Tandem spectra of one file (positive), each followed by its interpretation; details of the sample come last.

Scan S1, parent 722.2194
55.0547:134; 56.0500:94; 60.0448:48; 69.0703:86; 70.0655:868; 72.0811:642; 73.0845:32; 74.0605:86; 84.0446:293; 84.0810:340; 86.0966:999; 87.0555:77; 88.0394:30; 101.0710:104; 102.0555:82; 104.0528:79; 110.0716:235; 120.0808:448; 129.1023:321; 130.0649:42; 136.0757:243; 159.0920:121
Candidate ion formulas, none certain: C35H36N3O14+ 0.13. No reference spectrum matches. Retention time: 126 s.

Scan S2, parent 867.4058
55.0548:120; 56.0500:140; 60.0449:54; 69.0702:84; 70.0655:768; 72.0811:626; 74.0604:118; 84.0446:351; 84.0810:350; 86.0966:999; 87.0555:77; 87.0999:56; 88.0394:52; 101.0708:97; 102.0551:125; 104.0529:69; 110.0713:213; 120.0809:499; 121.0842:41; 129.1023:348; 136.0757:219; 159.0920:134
No formula scored well. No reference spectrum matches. Retention time: 128 s.

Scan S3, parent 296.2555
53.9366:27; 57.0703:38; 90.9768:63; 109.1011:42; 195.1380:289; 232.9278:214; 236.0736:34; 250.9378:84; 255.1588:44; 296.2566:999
No formula scored well. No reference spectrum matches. Retention time: 138 s.

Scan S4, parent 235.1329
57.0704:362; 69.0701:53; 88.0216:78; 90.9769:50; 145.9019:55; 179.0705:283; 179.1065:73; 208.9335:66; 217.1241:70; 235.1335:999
Likely formula C14H18O3 ([M+H]+, ion C14H19O3+). Retention time: 145 s.
Peaks: 235.1335 C14H19O3+ precursor | 179.1065 C11H15O2+ loss of C3H4O | 179.0705 C10H11O3+ loss of C4H8 | 69.0701 C5H9+ | 57.0704 C4H9+

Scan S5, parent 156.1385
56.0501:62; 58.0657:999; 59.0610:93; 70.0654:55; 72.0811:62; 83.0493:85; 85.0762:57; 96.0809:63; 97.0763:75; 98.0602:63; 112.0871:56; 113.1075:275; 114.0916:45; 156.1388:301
[M+H]+ of C9H17NO; best candidate, uncertain: Triacetonamine, CC1(C)CC(=O)CC(C)(C)N1. Retention time: 350 s.
Structure candidates for C9H17NO [M+H]+, most likely first: Triacetonamine, CC1(C)CC(=O)CC(C)(C)N1 0.58 | 3-amino-3,5,5-trimethylcyclohexan-1-one, CC1(C)CC(=O)CC(C)(N)C1 0.06 | 6-amino-2,6-dimethylhept-2-en-4-one, CC(C)=CC(=O)CC(C)(C)N 0.04 | other 0.32
Peaks: 156.1388 C9H18NO+ precursor | 114.0916 C6H12NO+ loss of C3H6 | 98.0602 C5H8NO+ loss of C4H10 | 96.0809 C6H10N+ loss of C3H8O | 83.0493 C5H7O+ loss of C4H11N | 72.0811 C4H10N+ loss of C5H8O | 70.0654 C4H8N+ loss of C5H10O | 58.0657 C3H8N+ loss of C6H10O | 56.0501 C3H6N+

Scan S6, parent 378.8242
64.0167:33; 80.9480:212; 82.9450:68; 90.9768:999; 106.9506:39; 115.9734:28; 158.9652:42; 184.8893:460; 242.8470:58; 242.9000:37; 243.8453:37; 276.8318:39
Likely inorganic or metal-containing ion. Retention time: 357 s.

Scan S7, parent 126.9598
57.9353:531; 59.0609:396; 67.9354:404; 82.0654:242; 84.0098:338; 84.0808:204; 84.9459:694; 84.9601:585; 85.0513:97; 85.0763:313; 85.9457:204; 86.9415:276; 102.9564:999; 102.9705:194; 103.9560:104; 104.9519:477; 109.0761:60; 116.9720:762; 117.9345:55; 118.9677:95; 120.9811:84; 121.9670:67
Likely inorganic or metal-containing ion. A better scan would help confirm this. Retention time: 359 s.

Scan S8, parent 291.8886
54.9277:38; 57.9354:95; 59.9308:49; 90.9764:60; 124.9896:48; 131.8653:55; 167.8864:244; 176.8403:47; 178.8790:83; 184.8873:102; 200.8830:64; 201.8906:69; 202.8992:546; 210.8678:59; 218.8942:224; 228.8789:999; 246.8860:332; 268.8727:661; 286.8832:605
Likely inorganic or metal-containing ion. Retention time: 360 s.

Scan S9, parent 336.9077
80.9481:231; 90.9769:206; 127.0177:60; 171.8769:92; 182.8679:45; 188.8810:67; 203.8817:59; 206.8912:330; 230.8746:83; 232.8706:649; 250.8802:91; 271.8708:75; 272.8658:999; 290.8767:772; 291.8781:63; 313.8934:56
Likely inorganic or metal-containing ion. Retention time: 361 s.

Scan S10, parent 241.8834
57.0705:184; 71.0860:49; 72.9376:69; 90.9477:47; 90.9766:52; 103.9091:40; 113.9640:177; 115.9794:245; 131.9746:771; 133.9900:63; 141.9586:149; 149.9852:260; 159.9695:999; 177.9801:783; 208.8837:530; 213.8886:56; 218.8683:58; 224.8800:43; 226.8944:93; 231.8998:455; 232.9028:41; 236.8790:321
Likely inorganic or metal-containing ion. Retention time: 367 s.

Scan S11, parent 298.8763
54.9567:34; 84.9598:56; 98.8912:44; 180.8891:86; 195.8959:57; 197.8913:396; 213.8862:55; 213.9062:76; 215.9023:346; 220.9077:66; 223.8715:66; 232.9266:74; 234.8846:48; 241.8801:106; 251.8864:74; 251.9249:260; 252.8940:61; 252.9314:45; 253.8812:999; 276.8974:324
Likely inorganic or metal-containing ion. Retention time: 371 s.
